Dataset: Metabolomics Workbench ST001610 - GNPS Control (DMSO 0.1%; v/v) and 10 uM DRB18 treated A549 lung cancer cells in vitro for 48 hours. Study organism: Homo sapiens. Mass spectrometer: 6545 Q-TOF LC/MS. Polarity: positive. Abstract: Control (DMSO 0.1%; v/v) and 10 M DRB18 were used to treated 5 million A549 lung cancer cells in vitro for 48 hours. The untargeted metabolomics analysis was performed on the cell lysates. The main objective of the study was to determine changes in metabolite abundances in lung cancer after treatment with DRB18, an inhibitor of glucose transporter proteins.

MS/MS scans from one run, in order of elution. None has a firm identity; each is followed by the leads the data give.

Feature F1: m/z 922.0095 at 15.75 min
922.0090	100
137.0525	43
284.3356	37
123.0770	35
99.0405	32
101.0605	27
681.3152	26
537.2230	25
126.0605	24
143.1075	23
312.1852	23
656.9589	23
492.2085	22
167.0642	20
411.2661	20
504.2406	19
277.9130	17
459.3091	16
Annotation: Small ions: 143.1075 C8H15O2+, 101.0605 C5H9O2+. No confident formula. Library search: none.

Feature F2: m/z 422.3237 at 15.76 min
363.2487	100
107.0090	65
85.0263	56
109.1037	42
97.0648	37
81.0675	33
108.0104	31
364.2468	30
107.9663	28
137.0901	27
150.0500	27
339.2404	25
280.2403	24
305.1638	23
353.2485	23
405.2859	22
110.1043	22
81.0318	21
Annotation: Composition C23H45NNaO4+; not identified further. This ion alone may not settle the call.

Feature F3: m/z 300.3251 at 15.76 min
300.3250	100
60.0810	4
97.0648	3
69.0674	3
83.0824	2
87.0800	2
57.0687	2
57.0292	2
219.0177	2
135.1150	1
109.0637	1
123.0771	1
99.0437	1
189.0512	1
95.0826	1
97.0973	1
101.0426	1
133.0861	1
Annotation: Small ions: 60.0810 C3H10N+, 57.0687 C4H9+. No confident formula. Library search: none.

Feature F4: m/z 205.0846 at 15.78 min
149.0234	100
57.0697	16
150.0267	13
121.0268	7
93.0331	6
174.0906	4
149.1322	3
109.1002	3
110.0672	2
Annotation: Tentative composition C12H13O3+. The call may need more than this one scan.
Peak assignments: 57.0697 C4H9+ | 93.0331 C6H5O+ | 149.0234 C8H5O3+
Structure candidates for C12H14O4 [M+H-H2O]+, most likely first: Monobutyl phthalate, CCCCOC(=O)c1ccccc1C(=O)O (0.23) | something else (0.77)

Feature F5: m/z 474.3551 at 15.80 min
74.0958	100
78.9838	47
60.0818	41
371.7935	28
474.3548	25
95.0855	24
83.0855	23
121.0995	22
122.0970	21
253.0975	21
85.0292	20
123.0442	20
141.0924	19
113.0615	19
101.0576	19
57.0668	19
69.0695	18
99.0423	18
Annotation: Small ions: 122.0970 C8H12N+, 95.0855 C7H11+, 85.0292 C4H5O2+, 83.0855 C6H11+, 74.0958 C4H12N+, 69.0695 C5H9+, 60.0818 C3H10N+. No confident formula. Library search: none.

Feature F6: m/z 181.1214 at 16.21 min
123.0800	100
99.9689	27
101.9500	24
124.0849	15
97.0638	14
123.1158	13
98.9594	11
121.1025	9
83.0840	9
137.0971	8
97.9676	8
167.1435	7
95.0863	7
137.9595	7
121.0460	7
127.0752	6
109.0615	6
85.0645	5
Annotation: Likely formula C11H16O2 ([M+H]+, ion C11H17O2+).
Peak assignments: 85.0645 C5H9O+ | 95.0863 C7H11+ | 97.0638 C6H9O+ | 123.0800 C8H11O+ | 123.1158 C9H15+ | 127.0752 C7H11O2+ | 137.0971 C9H13O+

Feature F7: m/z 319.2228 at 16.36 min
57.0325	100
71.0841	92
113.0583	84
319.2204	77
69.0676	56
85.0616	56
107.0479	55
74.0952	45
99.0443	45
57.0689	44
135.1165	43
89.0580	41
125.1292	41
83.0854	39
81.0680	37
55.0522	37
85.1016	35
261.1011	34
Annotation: Small ions: 135.1165 C10H15+, 85.1016 C6H13+, 83.0854 C6H11+, 74.0952 C4H12N+, 57.0689 C4H9+, 57.0325 C3H5O+. No confident formula. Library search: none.

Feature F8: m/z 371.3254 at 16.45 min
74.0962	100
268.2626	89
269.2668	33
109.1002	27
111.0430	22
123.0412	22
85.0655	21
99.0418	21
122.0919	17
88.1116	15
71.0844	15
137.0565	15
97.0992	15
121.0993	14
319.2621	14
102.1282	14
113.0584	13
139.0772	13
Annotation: Small ions: 102.1282 C6H16N+, 88.1116 C5H14N+, 85.0655 C5H9O+, 74.0962 C4H12N+, 71.0844 C5H11+. No confident formula. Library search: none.

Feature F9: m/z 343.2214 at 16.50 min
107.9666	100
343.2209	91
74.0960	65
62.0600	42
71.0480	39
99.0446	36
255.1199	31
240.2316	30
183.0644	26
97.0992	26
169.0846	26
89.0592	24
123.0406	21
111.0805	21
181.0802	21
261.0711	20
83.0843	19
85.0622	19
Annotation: Small ions: 99.0446 C5H7O2+, 89.0592 C4H9O2+, 83.0843 C6H11+, 74.0960 C4H12N+, 62.0600 C2H8NO+. No confident formula. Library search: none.

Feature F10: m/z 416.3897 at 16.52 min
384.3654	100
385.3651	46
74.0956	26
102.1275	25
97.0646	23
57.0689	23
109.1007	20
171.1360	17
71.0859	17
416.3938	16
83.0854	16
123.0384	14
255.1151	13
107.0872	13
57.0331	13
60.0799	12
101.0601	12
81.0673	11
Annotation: Neutral losses: CH4O to 384.3654. Small ions: 109.1007 C8H13+, 102.1275 C6H16N+, 83.0854 C6H11+, 74.0956 C4H12N+, 71.0859 C5H11+, 60.0799 C3H10N+, 57.0689 C4H9+, 57.0331 C3H5O+. No confident formula. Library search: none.

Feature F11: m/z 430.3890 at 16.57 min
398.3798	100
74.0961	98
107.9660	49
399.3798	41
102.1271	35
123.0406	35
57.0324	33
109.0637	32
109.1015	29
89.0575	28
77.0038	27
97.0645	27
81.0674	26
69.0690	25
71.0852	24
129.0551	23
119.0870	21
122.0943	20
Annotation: Small ions: 129.0551 C6H9O3+, 109.1015 C8H13+, 102.1271 C6H16N+, 74.0961 C4H12N+, 71.0852 C5H11+, 69.0690 C5H9+, 57.0324 C3H5O+. No confident formula. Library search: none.

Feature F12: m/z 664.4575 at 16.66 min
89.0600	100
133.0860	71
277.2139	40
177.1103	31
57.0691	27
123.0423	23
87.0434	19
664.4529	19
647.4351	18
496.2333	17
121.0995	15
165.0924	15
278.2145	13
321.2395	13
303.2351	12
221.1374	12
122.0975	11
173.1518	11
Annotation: Tentative composition C34H66NO11+.
Peak assignments: 57.0691 C4H9+ | 87.0434 C4H7O2+ | 89.0600 C4H9O2+ | 133.0860 C6H13O3+ | 221.1374 C10H21O5+ | 277.2139 C18H29O2+ | 647.4351 C34H63O11+
Structure candidates for C34H62O11 [M+NH4]+, most likely first: CCCCCCCCc1ccc(OCCOCCOCCOCCOCCOCCOCCOCCOCCOCCO)cc1 (0.30) | Oxtoxynol-10, CC(C)(C)CC(C)(C)c1ccc(OCCOCCOCCOCCOCCOCCOCCOCCOCCOCCO)cc1 (0.04) | something else (0.66)

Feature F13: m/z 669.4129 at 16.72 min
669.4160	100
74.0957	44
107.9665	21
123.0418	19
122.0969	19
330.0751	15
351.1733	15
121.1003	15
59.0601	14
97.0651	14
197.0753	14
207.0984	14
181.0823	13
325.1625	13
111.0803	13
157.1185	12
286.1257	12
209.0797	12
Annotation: Small ions: 122.0969 C8H12N+, 74.0957 C4H12N+, 59.0601 C2H7N2+. No confident formula. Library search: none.

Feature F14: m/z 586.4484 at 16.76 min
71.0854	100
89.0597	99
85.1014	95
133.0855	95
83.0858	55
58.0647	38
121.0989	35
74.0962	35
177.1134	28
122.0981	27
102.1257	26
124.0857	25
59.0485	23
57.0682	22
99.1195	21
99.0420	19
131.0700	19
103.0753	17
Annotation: Tentative composition C29H64NO10+. Class: Organooxygen compounds.
Peak assignments: 59.0485 C3H7O+ | 71.0854 C5H11+ | 83.0858 C6H11+ | 85.1014 C6H13+ | 89.0597 C4H9O2+ | 103.0753 C5H11O2+ | 131.0700 C6H11O3+ | 133.0855 C6H13O3+ | 177.1134 C8H17O4+

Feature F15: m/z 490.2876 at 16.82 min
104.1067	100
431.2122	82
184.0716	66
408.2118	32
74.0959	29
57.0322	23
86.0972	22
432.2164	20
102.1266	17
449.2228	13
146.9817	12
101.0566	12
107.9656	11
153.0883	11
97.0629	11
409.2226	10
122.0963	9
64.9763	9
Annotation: Likely the lipid LPC 14:0 (C22H46NO7P, [M+Na]+).
Peak assignments: 74.0959 C4H12N+ | 86.0972 C5H12N+ | 97.0629 C4H10NaO+ | 102.1266 C6H16N+ | 104.1067 C5H14NO+ | 122.0963 C8H12N+ | 146.9817 C2H5NaO4P+ | 153.0883 C7H14NaO2+

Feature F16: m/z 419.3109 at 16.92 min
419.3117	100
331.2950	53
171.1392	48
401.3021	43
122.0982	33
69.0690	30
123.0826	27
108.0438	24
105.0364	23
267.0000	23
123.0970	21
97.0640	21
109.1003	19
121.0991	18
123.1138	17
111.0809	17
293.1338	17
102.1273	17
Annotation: Neutral losses: H2O to 401.3021. Small ions: 102.1273 C6H16N+, 69.0690 C5H9+. No confident formula. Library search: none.

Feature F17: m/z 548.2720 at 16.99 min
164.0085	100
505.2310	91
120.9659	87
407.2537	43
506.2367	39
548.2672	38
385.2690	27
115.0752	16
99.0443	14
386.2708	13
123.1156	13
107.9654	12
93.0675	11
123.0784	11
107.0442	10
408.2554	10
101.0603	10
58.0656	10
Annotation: Tentatively the lipid LPE 22:6 (C27H44NO7P, [M+Na]+).
Peak assignments: 58.0656 C3H8N+ | 99.0443 C5H7O2+ | 101.0603 C5H9O2+ | 115.0752 C6H11O2+ | 123.0784 C6H12NaO+ | 123.1156 C9H15+ | 164.0085 C2H8NNaO4P+ | 505.2310 C25H39NaO7P+

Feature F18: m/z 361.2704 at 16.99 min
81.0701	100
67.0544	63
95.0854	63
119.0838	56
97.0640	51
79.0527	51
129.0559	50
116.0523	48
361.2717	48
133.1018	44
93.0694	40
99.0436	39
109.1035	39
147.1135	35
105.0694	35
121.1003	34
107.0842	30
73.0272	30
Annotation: Tentative composition C23H37O3+.
Peak assignments: 67.0544 C5H7+ | 73.0272 C3H5O2+ | 81.0701 C6H9+ | 93.0694 C7H9+ | 95.0854 C7H11+ | 97.0640 C6H9O+ | 99.0436 C5H7O2+ | 105.0694 C8H9+ | 121.1003 C9H13+ | 133.1018 C10H13+ | 361.2717 C23H37O3+ precursor
Structure candidates for C23H36O3 [M+H]+, most likely first: Drostanolone propionate, CCC(=O)OC1CCC2C3CCC4CC(=O)C(C)CC4(C)C3CCC12C (0.10) | something else (0.90)

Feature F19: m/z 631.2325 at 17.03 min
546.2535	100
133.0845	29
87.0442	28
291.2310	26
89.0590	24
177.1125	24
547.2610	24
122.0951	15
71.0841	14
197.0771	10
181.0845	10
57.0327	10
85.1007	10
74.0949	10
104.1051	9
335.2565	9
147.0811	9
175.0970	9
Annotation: Small ions: 89.0590 C4H9O2+, 87.0442 C4H7O2+, 85.1007 C6H13+, 57.0327 C3H5O+. No confident formula. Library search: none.

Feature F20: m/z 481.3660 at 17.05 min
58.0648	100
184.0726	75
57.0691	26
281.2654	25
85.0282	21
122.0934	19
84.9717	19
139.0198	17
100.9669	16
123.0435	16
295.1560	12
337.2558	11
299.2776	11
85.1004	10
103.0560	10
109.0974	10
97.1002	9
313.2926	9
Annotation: Small ions: 97.1002 C7H13+, 85.1004 C6H13+, 85.0282 C4H5O2+, 58.0648 C3H8N+, 57.0691 C4H9+. No confident formula. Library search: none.

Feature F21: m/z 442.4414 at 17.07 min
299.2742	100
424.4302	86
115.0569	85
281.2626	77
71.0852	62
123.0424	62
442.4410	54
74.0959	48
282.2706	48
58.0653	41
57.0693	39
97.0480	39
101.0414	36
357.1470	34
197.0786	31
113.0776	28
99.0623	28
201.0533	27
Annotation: Neutral losses: H2O to 424.4302. Small ions: 74.0959 C4H12N+, 71.0852 C5H11+, 58.0653 C3H8N+, 57.0693 C4H9+. No confident formula. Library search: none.

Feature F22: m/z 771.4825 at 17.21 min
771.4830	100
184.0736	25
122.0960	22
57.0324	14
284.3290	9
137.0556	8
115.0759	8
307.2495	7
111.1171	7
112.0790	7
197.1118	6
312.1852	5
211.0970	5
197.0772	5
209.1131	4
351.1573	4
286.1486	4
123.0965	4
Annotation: Small ions: 122.0960 C8H12N+, 115.0759 C6H11O2+, 111.1171 C8H15+, 57.0324 C3H5O+. No confident formula. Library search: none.

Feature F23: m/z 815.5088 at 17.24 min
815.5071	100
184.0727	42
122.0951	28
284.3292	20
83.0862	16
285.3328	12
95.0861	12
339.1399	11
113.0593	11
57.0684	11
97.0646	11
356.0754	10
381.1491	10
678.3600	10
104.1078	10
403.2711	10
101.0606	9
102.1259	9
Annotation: Small ions: 104.1078 C5H14NO+, 101.0606 C5H9O2+, 95.0861 C7H11+, 83.0862 C6H11+. No confident formula. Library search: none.

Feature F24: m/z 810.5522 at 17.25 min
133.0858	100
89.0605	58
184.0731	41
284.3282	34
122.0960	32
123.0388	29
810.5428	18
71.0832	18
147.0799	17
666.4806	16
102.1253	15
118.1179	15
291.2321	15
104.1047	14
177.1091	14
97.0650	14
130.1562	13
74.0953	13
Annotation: Small ions: 122.0960 C8H12N+, 89.0605 C4H9O2+, 74.0953 C4H12N+. No confident formula. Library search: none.

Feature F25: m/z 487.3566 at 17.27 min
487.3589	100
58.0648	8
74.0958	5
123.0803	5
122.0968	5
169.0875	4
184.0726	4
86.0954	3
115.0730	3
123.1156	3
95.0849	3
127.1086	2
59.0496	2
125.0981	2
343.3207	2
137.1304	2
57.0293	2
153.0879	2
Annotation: Small ions: 122.0968 C8H12N+, 95.0849 C7H11+, 86.0954 C5H12N+, 74.0958 C4H12N+, 59.0496 C3H7O+, 58.0648 C3H8N+. No confident formula. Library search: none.
